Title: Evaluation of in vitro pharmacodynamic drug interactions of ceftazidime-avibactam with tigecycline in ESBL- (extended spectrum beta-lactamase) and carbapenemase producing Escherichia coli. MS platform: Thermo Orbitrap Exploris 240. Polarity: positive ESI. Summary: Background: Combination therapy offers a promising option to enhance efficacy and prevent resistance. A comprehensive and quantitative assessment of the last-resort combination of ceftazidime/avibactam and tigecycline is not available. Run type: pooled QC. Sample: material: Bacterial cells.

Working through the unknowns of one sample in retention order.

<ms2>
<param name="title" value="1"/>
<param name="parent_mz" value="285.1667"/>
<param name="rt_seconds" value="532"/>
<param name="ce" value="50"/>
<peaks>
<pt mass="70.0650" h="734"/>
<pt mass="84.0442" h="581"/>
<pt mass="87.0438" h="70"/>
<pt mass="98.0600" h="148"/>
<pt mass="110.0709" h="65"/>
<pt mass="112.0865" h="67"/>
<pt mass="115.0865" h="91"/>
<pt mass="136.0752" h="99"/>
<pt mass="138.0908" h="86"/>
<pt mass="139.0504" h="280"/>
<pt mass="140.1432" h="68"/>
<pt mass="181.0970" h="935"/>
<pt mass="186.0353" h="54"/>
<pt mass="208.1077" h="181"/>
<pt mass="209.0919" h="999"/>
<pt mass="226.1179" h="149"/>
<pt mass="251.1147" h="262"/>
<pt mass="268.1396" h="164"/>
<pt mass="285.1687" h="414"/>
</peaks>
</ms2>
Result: Losses from the precursor: NH3 to 268.1396. Peaks explained: 181.0970 C9H13N2O2+, 84.0442 C4H6NO+, 70.0650 C4H8N+. Likely formula C11H20N6O3 ([M+H]+, ion C11H21N6O3+). Likely class: Carboxylic acids and derivatives.
Chance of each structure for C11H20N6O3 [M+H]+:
0.14 N=C(N)NCCCC1NC(=O)C(CCC(N)=O)NC1=O (in silico)
0.86 none of these

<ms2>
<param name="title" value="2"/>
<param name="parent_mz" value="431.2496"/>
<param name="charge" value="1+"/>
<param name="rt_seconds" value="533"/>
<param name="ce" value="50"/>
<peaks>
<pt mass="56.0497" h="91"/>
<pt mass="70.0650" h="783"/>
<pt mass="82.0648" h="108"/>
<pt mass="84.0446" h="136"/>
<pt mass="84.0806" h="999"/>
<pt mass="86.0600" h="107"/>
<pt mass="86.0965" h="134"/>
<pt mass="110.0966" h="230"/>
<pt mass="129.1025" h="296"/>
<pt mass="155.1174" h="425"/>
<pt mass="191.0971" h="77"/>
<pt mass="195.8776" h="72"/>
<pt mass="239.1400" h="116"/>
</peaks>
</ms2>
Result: Peaks explained: 155.1174 C8H15N2O+, 84.0806 C5H10N+, 70.0650 C4H8N+. Ion formula probably C19H35N4O7+.

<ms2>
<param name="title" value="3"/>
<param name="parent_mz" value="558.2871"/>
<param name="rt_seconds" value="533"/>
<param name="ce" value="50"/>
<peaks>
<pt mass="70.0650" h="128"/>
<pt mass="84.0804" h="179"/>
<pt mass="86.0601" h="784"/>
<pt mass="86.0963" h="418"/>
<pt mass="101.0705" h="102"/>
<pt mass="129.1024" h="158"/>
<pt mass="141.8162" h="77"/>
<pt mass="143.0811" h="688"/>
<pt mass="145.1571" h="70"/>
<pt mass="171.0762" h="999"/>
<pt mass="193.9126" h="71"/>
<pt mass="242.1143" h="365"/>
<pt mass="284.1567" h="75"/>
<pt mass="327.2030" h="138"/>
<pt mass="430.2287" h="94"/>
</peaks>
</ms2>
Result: Main product ions: 171.0762 C7H11N2O3+, 86.0601 C4H8NO+. Ion formula probably C23H40N7O9+.

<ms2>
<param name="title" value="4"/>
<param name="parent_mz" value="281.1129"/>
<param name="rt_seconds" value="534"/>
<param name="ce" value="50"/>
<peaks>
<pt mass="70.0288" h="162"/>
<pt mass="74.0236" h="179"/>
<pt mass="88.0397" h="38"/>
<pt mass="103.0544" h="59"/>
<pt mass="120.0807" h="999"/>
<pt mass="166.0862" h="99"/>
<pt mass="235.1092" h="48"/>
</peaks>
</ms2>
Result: [M+H]+ of C13H16N2O5; best candidate, uncertain: beta-aspartyl-phenylalanine, NC(CC(=O)NC(Cc1ccccc1)C(=O)O)C(=O)O.
Chance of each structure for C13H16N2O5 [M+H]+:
0.52 beta-aspartyl-phenylalanine, NC(CC(=O)NC(Cc1ccccc1)C(=O)O)C(=O)O
0.06 Asp-Phe, NC(CC(=O)O)C(=O)NC(Cc1ccccc1)C(=O)O
0.42 none of these

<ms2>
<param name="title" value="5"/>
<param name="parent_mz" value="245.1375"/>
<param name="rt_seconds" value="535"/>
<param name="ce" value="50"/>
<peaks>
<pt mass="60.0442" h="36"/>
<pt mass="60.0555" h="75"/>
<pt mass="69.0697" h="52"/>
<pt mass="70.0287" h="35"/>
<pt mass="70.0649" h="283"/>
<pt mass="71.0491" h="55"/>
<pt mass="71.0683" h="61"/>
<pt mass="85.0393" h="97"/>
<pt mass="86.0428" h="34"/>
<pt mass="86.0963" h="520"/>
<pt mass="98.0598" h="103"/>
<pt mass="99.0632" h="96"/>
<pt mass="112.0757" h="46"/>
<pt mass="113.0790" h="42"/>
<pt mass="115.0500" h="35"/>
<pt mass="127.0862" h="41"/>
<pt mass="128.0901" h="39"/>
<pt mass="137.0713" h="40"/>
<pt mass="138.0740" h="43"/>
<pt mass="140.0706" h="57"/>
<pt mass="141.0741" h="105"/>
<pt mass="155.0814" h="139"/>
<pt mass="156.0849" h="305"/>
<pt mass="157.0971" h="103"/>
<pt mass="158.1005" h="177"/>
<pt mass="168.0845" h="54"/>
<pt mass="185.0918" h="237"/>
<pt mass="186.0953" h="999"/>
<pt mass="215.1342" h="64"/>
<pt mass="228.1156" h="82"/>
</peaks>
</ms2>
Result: Probably not a sample metabolite as such: magnesium adduct ion, MgC12H19N3O+. The spectrum may be mixed.

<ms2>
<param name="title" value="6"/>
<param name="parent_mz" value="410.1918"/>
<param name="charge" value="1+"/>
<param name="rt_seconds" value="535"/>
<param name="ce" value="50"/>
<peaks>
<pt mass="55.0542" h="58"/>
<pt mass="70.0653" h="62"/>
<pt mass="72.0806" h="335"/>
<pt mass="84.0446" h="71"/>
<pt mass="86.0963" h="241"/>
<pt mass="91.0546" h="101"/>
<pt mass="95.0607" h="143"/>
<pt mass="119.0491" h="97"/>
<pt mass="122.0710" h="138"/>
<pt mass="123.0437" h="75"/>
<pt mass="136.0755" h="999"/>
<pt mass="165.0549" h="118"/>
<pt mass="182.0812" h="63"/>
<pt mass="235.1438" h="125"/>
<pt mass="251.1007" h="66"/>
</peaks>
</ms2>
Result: Fragment formulas: 136.0755 C8H10NO+, 86.0963 C5H12N+, 72.0806 C4H10N+. [M+H]+ of C19H27N3O7; a weak lead is Tyr-Leu-Asp, CC(C)CC(NC(=O)C(N)Cc1ccc(O)cc1)C(=O)NC(CC(=O)O)C(=O)O or something close to it. Likely class: Polypeptides.

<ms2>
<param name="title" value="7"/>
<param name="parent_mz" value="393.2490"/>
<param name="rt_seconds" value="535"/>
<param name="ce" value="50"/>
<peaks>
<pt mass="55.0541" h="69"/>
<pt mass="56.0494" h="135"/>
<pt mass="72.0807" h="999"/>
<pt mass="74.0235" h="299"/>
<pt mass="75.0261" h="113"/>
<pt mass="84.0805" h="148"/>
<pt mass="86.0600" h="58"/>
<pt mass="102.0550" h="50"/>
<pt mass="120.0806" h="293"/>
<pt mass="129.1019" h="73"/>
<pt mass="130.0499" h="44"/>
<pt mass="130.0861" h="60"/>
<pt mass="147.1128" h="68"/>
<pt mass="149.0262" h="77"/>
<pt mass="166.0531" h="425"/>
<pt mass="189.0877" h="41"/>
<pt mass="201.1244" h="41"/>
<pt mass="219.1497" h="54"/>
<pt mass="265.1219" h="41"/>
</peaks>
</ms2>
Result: Main product ions: 74.0235 C2H4NO2+, 72.0807 C4H10N+. [M+H]+ of C20H32N4O4; a weak lead is phenylalanylvalyllysine, CC(C)C(NC(=O)C(N)Cc1ccccc1)C(=O)NC(CCCCN)C(=O)O or something close to it. Likely class: Polypeptides. The spectrum may be mixed.
Chance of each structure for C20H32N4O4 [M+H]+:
0.10 valylphenylalanyllysine, CC(C)C(N)C(=O)NC(Cc1ccccc1)C(=O)NC(CCCCN)C(=O)O
0.05 phenylalanylvalyllysine, CC(C)C(NC(=O)C(N)Cc1ccccc1)C(=O)NC(CCCCN)C(=O)O
0.85 none of these

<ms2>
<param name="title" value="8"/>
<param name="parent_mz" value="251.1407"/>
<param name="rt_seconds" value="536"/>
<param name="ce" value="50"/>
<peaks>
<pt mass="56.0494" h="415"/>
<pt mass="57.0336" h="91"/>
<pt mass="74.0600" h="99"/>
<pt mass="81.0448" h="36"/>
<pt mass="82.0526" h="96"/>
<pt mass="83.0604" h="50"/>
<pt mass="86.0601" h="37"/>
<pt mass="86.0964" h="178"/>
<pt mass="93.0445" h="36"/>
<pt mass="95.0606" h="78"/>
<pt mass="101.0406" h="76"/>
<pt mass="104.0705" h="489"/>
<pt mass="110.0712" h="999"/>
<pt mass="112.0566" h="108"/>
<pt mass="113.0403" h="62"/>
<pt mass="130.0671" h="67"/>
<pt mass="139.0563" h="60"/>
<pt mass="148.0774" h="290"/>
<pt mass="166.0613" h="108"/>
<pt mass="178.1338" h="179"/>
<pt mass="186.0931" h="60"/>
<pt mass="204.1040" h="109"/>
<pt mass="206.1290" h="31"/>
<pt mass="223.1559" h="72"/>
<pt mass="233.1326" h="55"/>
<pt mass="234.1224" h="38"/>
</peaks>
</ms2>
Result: Fragments with one fitting formula: 104.0705 C4H10NO2+, 86.0964 C5H12N+, 56.0494 C3H6N+. Possible markers: 86.0964 (leucine or isoleucine immonium). No formula scored well. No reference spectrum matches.

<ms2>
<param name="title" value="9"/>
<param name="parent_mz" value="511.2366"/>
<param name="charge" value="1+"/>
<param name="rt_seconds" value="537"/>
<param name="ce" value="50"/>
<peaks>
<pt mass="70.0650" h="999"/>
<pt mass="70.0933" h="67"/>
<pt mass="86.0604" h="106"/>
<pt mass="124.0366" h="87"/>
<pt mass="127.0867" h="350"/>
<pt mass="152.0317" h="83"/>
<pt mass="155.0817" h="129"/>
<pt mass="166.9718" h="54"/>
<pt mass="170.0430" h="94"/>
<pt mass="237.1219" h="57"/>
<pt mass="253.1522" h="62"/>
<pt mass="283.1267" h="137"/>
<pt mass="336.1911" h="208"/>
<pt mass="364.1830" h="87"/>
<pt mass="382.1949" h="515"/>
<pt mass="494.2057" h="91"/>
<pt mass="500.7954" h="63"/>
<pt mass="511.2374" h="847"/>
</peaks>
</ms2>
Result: Losses from the precursor: C5H7NO3 to 382.1949. Fragments: 382.1949 C16H29N3NaO6+, 127.0867 C6H11N2O+, 70.0650 C4H8N+. Likely formula C21H36N4O9 ([M+Na]+, ion C21H36N4NaO9+).

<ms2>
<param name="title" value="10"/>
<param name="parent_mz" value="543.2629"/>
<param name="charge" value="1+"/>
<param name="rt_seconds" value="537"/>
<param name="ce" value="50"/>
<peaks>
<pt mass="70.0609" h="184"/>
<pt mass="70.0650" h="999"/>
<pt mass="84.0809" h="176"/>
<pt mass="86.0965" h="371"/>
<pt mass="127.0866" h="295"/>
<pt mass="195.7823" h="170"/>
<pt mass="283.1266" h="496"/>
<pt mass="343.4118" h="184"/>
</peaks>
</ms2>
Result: Likely Leu-Glu, CC(C)CC(N)C(=O)NC(CCC(=O)O)C(=O)O or a close isomer (C11H20N2O5, [2M+Na]+). Likely class: Carboxylic acids and derivatives. This ion alone may not settle the call.

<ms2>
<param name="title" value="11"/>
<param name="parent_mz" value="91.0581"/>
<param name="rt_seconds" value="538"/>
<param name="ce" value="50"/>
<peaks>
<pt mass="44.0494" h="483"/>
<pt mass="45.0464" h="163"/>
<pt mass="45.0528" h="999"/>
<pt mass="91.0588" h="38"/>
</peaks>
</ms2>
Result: Losses from the precursor: CH2O2 to 45.0528. The ion is C3H8NO2+. What was isolated is the M+1 isotope of that ion.

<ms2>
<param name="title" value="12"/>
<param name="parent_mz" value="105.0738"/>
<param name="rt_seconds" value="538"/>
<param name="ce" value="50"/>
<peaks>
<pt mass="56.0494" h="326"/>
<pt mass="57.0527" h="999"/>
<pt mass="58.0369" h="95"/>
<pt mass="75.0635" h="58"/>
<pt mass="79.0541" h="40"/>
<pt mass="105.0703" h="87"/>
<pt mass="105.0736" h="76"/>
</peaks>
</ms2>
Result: The ion is C4H10NO2+. What was isolated is the M+1 isotope of that ion.

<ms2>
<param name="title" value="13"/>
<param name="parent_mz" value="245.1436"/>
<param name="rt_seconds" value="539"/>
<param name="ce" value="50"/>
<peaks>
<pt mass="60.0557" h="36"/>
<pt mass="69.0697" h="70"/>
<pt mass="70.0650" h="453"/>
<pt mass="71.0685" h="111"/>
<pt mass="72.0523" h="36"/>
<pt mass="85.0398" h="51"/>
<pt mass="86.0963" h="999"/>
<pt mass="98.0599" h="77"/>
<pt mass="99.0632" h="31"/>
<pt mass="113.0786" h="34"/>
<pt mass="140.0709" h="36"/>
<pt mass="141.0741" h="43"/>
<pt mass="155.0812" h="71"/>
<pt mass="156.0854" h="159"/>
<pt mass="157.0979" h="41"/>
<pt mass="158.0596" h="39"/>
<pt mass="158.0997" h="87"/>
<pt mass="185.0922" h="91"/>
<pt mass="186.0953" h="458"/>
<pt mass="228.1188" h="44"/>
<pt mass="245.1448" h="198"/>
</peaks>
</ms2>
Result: Likely formula C9H17N5O3 ([M+H]+, ion C9H18N5O3+). Likely class: Carboxylic acids and derivatives. What was isolated is the M+1 isotope of that ion. The spectrum may be mixed.

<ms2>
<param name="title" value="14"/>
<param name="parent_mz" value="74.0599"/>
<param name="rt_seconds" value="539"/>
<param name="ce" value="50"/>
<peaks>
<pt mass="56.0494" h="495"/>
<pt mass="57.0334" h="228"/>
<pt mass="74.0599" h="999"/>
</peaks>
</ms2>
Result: Losses from the precursor: NH3 to 57.0334, H2O to 56.0494. Likely formula C3H7NO ([M+H]+, ion C3H8NO+).
Chance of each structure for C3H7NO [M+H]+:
0.22 Aminoacetone, CC(=O)CN
0.09 Propanamide, CCC(N)=O
0.03 2-aminoprop-2-en-1-ol, C=C(N)CO
0.66 none of these

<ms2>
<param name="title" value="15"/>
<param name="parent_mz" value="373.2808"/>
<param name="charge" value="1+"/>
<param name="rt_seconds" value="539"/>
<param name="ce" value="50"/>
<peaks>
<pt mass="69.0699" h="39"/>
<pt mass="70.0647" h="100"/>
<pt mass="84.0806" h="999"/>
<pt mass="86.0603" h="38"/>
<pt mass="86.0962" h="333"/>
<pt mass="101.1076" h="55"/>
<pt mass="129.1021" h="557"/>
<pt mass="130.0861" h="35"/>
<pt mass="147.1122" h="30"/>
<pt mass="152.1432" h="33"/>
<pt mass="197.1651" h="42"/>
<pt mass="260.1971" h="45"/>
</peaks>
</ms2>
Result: Main product ions: 129.1021 C6H13N2O+, 86.0962 C5H12N+, 84.0806 C5H10N+. [M+H]+ of C18H36N4O4; a weak lead is Leu-Lys-Leu, CC(C)CC(N)C(=O)NC(CCCCN)C(=O)NC(CC(C)C)C(=O)O or something close to it. Likely class: Polypeptides.
